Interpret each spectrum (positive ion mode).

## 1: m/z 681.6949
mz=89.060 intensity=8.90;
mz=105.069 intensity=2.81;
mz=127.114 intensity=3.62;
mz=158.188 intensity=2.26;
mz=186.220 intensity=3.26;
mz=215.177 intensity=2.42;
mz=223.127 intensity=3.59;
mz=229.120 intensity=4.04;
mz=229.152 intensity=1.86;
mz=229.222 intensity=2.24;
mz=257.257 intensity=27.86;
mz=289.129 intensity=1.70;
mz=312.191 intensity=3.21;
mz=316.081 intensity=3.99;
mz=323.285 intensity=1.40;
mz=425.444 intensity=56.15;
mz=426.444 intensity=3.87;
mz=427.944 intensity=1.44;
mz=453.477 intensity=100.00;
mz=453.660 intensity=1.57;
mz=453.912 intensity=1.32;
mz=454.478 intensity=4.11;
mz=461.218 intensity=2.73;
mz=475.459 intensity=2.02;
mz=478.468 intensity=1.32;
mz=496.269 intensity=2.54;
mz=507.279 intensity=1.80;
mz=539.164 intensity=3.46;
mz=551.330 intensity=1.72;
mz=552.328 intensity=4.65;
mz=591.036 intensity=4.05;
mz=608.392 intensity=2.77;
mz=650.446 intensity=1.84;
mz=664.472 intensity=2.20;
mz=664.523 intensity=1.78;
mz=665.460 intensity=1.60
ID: Ranked ion formulas (unconfirmed): C43H89N2O3+ (score 0.12, explains 73%). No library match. Elutes at 16.5 min.

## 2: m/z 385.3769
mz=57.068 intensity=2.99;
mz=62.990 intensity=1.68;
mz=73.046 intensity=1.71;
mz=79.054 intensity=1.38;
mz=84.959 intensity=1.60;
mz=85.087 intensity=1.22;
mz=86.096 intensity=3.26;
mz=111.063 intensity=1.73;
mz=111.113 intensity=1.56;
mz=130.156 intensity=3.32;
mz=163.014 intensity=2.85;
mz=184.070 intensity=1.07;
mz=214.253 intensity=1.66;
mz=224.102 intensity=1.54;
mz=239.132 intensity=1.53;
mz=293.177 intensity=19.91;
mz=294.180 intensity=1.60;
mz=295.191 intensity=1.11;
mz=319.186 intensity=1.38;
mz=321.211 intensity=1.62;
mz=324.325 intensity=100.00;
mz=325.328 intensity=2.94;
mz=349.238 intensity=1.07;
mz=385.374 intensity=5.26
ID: Ranked ion formulas (unconfirmed): C23H49N2O2+ (score 0.11, explains 48%). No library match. Elutes at 16.6 min.

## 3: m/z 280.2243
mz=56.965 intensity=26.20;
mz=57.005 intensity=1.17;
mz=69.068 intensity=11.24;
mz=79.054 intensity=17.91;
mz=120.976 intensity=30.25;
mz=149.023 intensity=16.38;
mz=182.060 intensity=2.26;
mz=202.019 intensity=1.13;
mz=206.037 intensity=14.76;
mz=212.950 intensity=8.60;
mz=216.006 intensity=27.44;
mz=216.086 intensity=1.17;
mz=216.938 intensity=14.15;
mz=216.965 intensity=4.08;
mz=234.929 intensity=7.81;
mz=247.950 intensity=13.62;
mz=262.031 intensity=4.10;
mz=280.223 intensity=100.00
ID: Ion formula C15H31NNaO2+; adduct and structure open. This ion alone may not settle the call. Elutes at 16.5 min.

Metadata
Organism or sample type: Mus musculus
MS platform: 6545 Q-TOF LC/MS
Preparation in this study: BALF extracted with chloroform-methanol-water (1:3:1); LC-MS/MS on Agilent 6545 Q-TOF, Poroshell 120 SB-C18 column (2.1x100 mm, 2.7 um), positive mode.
Run details: extract: chloroform-methanol-water (1:3:1); material: bronchoalveolar lavage fluid; treatment: LPS ARDS plus IL10 engineered EVs; latitude and longitude as deposited: 40.00 N, 83.02 W; health: ARDS model
Dataset: Metadata upload MSV000089900 -GNPS - Untargeted metabolomics of mice BALF (treatment of ARDS with engineered EVs) (POSITIVE mode)
MassIVE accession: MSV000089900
